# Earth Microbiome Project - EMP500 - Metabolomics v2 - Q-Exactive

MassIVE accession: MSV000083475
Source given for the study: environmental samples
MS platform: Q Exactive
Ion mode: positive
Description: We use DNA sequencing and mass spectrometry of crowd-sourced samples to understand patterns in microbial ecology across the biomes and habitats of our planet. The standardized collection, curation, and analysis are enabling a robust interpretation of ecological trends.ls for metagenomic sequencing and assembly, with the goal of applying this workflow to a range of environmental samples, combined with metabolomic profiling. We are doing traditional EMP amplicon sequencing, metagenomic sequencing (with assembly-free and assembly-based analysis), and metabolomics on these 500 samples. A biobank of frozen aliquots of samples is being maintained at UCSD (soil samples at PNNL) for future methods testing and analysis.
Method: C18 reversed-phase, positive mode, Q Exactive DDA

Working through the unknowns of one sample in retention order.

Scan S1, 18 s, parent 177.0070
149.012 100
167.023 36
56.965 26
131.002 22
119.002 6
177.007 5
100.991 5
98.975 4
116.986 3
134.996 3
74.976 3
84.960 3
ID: Reads as calcium adduct ion (CaC4H9O5+). Confidence 0.97.

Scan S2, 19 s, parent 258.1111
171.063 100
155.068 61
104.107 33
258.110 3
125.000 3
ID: Composition C8H21NO6P+; not identified further.

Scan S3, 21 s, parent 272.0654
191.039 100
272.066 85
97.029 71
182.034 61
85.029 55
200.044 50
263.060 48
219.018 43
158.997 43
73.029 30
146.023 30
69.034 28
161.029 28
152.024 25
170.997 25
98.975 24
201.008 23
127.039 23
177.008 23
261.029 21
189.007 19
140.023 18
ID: Losses from the precursor: C5H8O4 to 140.023. Low-mass fragments fit 127.039 C6H7O3+, 97.029 C5H5O2+, 85.029 C4H5O2+, 73.029 C3H5O2+, 69.034 C4H5O+. No formula scored well. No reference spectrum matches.

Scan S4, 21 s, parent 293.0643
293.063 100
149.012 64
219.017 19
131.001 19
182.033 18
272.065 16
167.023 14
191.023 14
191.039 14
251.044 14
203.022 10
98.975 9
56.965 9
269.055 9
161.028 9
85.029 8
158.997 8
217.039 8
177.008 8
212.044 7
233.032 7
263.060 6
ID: Low-mass fragments fit 85.029 C4H5O2+. No formula scored well. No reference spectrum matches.

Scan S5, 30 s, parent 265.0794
265.079 100 C10H14N2NaO5+ (precursor)
149.032 90 C5H6N2NaO2+
158.997 26
177.007 21
162.991 21
98.975 21
137.046 18 C7H7NO2+•
116.986 18
139.036 8 C5H8NaO3+
134.996 7
158.136 7
84.925 6
ID: [M+Na]+ of C10H14N2O5, probably Thymidine, Cc1cn(C2CC(O)C(CO)O2)c(=O)[nH]c1=O. Confidence 0.78.
Structure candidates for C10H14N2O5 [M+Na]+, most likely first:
  Thymidine, Cc1cn(C2CC(O)C(CO)O2)c(=O)[nH]c1=O 0.78
  something else 0.22

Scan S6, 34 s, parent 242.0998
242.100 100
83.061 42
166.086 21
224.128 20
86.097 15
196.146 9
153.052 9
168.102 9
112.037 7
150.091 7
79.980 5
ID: Composition C9H17NNaO5+; not identified further. This ion alone may not settle the call.

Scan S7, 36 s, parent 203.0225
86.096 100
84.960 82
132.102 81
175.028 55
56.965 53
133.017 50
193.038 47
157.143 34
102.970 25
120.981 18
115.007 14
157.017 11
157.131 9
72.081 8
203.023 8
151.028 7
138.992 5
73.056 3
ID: Reads as calcium adduct ion (CaC6H11O5+). Confidence 0.66.

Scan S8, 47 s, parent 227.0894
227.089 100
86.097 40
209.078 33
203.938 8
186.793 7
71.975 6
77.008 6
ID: Losses from the precursor: H2O to 209.078. No formula scored well. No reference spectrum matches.

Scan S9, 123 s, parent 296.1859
234.149 100 C14H20NO2+ (C2H6O2 lost)
296.186 76 C16H26NO4+ (precursor)
252.159 35 C14H22NO3+ (C2H4O lost)
148.112 24 C10H14N+
182.081 14 C9H12NO3+
87.044 13 C4H7O2+
166.086 12 C9H12NO2+
116.990 8
221.953 7
233.864 6
60.993 6 CHO3+
89.942 5
ID: Best ion formula, uncertain: C16H26NO4+. Confidence 0.89.
Structure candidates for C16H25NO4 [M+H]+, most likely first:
  Serratanidine, CC1(O)CC(O)C23CCCN4CCCC42C(=O)CC3C1O 0.11
  CCON=C(CC)C1=C(O)CC2(CCC(C)CC2)OC1=O 0.09
  CCCC(=NOCC)C1=C(O)CC2(CCC(C)C2)OC1=O 0.07
  CCCC(=NOCC)C1C(=O)CC2(CCC(C)C2)OC1=O 0.06
  something else 0.67

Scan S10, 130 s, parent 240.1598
240.160 100 C13H22NO3+ (precursor)
87.044 34 C4H7O2+
170.081 28 C8H12NO3+ (C5H10 lost)
124.076 18 C7H10NO+
158.081 18 C7H12NO3+ (C6H10 lost)
86.060 15 C4H8NO+
69.070 15 C5H9+
142.086 14 C7H12NO2+ (C6H10O lost)
95.085 14 C7H11+
93.070 12 C7H9+
81.070 10 C6H9+
112.076 10 C6H10NO+
67.055 9 C5H7+
152.071 8 C8H10NO2+ (C5H12O lost)
109.101 8 C8H13+
143.033 8
56.050 8 C3H6N+
154.122 8 C9H16NO+ (C4H6O2 lost)
144.066 8 C6H10NO3+ (C7H12 lost)
84.044 7 C4H6NO+
140.070 7 C7H10NO2+
196.134 7 C11H18NO2+ (C2H4O lost)
ID: Best ion formula, uncertain: C13H22NO3+. Confidence 0.77.

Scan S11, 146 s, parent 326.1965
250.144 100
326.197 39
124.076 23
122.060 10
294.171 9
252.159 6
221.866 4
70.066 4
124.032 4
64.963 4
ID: Formula candidates: C17H28NO5+, score 0.73. Assuming C17H28NO5+: main product ions: 252.159 C14H22NO3+, 250.144 C14H20NO3+, 124.076 C7H10NO+, 122.060 C7H8NO+, 70.066 C4H8N+. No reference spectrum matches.

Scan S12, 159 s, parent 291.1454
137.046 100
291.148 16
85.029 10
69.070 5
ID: Best ion formula, uncertain: C13H24NO4S+. The selected precursor is its M+1 isotope peak.

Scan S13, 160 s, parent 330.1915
104.071 100 C4H10NO2+
87.044 39 C4H7O2+
191.107 27
86.060 19 C4H8NO+
330.191 19 C16H28NO6+ (precursor)
209.117 7 C12H17O3+
135.117 3
ID: Best ion formula, uncertain: C16H28NO6+. Confidence 0.71.

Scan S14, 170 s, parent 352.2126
290.175 100 C17H24NO3+ (C2H6O2 lost)
352.214 55 C19H30NO5+ (precursor)
124.076 27 C7H10NO+
334.201 17 C19H28NO4+ (H2O lost)
136.062 9
74.893 6
122.060 5 C7H8NO+
266.140 5
ID: Best ion formula, uncertain: C19H30NO5+. Confidence 0.62.
Structure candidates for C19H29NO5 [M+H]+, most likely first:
  dipivefrin, CNCC(O)c1ccc(OC(=O)C(C)(C)C)c(OC(=O)C(C)(C)C)c1 0.10
  something else 0.90

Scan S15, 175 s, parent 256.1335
256.133 100 C16H18NO2+ (precursor)
108.081 40 C7H10N+
103.054 23 C8H7+
131.049 20 C9H7O+
107.049 15 C7H7O+
196.170 10
238.181 9
232.929 7
84.960 6
250.269 5
220.862 5
147.925 5
103.897 5
75.915 4
ID: C16H18NO2+; most likely C16H17NO2 as [M+H]+. No structure assigned. Confidence 0.81.

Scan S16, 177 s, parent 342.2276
266.175 100 C15H24NO3+ (C3H8O2 lost)
342.229 44 C18H32NO5+ (precursor)
124.076 11 C7H10NO+
310.202 10
70.065 9 C4H8N+
268.189 6
117.132 5
72.010 5
60.063 5
118.870 5
57.952 4
53.915 4
ID: Best ion formula, uncertain: C18H32NO5+. Confidence 0.72.
Structure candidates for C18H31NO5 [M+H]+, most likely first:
  CNCCOC1OC2OC3(C)CCC4C(C)CCC(C1C)C24OO3 0.15
  COCCOC(=O)C1CCC(C(=O)OCCN2CCCCC2)CC1 0.07
  COCCOCCN(CCOCCOC)CCOc1ccccc1 0.06
  something else 0.72

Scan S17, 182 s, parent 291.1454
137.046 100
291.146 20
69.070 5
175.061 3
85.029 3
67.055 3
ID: Best ion formula, uncertain: C13H24NO4S+. The selected precursor is its M+1 isotope peak.

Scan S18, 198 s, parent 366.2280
290.175 100 C17H24NO3+ (C3H8O2 lost)
366.229 27 C20H32NO5+ (precursor)
124.076 21 C7H10NO+
334.200 8 C19H28NO4+ (CH4O lost)
292.191 4 C17H26NO3+ (C3H6O2 lost)
ID: Best ion formula, uncertain: C20H32NO5+. Confidence 0.50.
Structure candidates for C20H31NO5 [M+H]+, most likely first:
  2-methoxyethyl 4-(4-heptoxyanilino)-4-oxobutanoate, CCCCCCCOc1ccc(NC(=O)CCC(=O)OCCOC)cc1 0.22
  CCN(CC)C(=O)C1=C(C)C2CCC(C)C3CCC4(C)OOC23C(O1)O4 0.04
  something else 0.74

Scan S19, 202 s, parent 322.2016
322.202 100 C18H28NO4+ (precursor)
304.191 28 C18H26NO3+ (H2O lost)
152.071 7 C8H10NO2+
98.060 6 C5H8NO+
170.081 5 C8H12NO3+
304.159 5
246.149 4 C15H20NO2+ (C3H8O2 lost)
309.306 4
303.261 4
80.049 3 C5H6N+
180.027 3
70.065 3 C4H8N+
142.816 3
58.969 3
71.044 3
ID: Best ion formula, uncertain: C18H28NO4+. Confidence 0.88.

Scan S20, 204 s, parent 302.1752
302.176 100 C18H24NO3+ (precursor)
137.084 16 C8H11NO+•
158.097 11 C11H12N+
186.091 6 C12H12NO+
188.143 6 C13H18N+
102.092 6 C5H12NO+
138.092 5 C8H12NO+
286.029 4
70.924 4
78.977 4
92.123 4
83.945 4
57.959 4
64.938 3
ID: Best ion formula, uncertain: C18H24NO3+. Confidence 0.83.

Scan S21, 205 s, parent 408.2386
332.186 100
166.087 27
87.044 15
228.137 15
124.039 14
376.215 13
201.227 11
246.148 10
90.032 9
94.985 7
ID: Formula candidates: C22H34NO6+, score 0.62. Assuming C22H34NO6+: peaks explained: 332.186 C19H26NO4+, 246.148 C15H20NO2+, 166.087 C9H12NO2+, 87.044 C4H7O2+. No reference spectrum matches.

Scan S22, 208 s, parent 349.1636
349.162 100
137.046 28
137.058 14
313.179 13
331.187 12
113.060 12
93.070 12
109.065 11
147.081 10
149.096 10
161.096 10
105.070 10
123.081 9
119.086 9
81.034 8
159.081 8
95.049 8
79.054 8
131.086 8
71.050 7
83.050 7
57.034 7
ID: Low-mass fragments fit 149.096 C10H13O+, 137.046 C5H5N4O+, 123.081 C8H11O+, 119.086 C9H11+, 113.060 C6H9O2+, 109.065 C7H9O+, 105.070 C8H9+, 95.049 C6H7O+, 93.070 C7H9+, 83.050 C5H7O+, 81.034 C5H5O+, 79.054 C6H7+, 71.050 C4H7O+, 57.034 C3H5O+. No formula scored well. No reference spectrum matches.
